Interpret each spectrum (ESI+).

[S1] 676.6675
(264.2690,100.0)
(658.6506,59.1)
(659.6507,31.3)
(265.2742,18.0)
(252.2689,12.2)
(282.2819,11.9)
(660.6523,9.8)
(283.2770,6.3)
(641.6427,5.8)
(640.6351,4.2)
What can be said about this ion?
Tentative composition C44H86NO3+. Retention time: 13.9 min.
Peak formulas, by exact mass: 658.6506 C44H84NO2+ loss of H2O | 640.6351 C44H82NO+ loss of 2 H2O | 282.2819 C18H36NO+ | 264.2690 C18H34N+ | 252.2689 C17H34N+

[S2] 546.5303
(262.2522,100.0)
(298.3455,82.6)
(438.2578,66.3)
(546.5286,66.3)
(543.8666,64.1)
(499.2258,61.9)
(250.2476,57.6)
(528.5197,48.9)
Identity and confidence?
Tentative composition C36H68NO2+. This ion alone may not settle the call. Retention time: 14.1 min.

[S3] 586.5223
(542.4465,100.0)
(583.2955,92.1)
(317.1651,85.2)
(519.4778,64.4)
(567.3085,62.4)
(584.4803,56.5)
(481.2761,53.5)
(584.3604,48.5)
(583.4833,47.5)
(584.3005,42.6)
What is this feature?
Ion formula C36H69NNaO3+; adduct and structure open. This ion alone may not settle the call. Retention time: 14.1 min.

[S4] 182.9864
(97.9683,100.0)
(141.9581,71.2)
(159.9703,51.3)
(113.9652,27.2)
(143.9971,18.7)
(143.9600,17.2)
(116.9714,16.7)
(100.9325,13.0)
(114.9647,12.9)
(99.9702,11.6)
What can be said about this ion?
Likely inorganic or metal-containing ion. Retention time: 14.5 min.

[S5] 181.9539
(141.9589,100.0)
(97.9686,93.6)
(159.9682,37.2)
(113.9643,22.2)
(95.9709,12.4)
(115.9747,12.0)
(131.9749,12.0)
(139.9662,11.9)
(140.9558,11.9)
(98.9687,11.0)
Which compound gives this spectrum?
Likely inorganic or metal-containing ion. Retention time: 14.5 min.

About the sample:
Source: Cyanobacteria
Instrument: maXis
Preparation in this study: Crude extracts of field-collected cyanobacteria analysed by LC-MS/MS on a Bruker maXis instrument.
Method: maXis LC-MS/MS
Material: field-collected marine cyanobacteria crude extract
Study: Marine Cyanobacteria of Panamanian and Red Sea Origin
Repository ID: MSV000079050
